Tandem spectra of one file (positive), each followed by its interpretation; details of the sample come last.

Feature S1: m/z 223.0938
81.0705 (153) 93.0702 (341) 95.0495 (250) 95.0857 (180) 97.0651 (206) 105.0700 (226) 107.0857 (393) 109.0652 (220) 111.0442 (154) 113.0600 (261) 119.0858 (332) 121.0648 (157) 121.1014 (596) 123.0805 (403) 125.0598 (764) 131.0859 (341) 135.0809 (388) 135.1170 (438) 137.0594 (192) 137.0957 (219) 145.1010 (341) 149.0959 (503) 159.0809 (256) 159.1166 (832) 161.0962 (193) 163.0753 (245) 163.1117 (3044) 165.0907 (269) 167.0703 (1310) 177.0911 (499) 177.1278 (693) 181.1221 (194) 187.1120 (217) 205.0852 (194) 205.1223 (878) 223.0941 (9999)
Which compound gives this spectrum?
Ion C10H16NaO4+, likely [M+Na]+ of C10H16O4; structure open. It comes off at 257 s.

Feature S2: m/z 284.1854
79.0548 (967) [C6H7+] 91.0547 (1082) [C7H7+] 93.0702 (1559) [C7H9+] 97.0651 (1061) [C6H9O+] 105.0702 (1116) [C8H9+] 109.0652 (2472) [C7H9O+] 114.0916 (1318) 119.0856 (864) [C9H11+] 121.0649 (912) [C8H9O+] 123.0803 (972) 127.0752 (1133) [C7H11O2+] 129.0697 (1090) [C10H9+] 131.0852 (923) [C10H11+] 133.1010 (958) [C10H13+] 143.0855 (1668) [C11H11+] 147.0803 (858) [C10H11O+] 155.0703 (1833) [C8H11O3+] 157.1013 (4986) [C12H13+] 161.0960 (2188) 165.0899 (993) 167.0701 (2276) [C9H11O3+] 175.1117 (2089) [C12H15O+] 179.1068 (1538) [C11H15O2+] 185.0967 (2993) [C13H13O+] 187.1115 (1805) [C13H15O+] 189.0908 (1456) [C12H13O2+] 203.1066 (8357) [C13H15O2+] 210.0821 (1253) 213.0902 (1076) 221.1173 (4116) [C13H17O3+] 225.1121 (1453) [C12H17O4+] 231.1017 (1505) 249.1118 (9999) 266.1428 (1507) 267.1192 (4200) 284.1850 (1052) [C15H26NO4+ (precursor)]
Identity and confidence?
Ion formula probably C15H26NO4+. It comes off at 257 s.

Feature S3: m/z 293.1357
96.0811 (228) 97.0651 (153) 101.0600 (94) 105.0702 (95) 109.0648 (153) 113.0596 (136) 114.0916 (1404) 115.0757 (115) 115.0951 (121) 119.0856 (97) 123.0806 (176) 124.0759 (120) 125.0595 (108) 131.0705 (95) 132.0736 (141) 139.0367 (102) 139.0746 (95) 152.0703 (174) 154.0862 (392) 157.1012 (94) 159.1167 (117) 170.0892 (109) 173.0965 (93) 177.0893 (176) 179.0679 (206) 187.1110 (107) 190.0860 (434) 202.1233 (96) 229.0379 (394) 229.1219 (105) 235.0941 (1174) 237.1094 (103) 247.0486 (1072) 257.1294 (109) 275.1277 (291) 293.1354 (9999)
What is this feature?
Ion formula probably C14H22NaO5+. Another ion of the same compound would help confirm this. It comes off at 259 s.

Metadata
Source given for the study: environmental samples
Instrument: Q Exactive
Method: positive mode
Dataset: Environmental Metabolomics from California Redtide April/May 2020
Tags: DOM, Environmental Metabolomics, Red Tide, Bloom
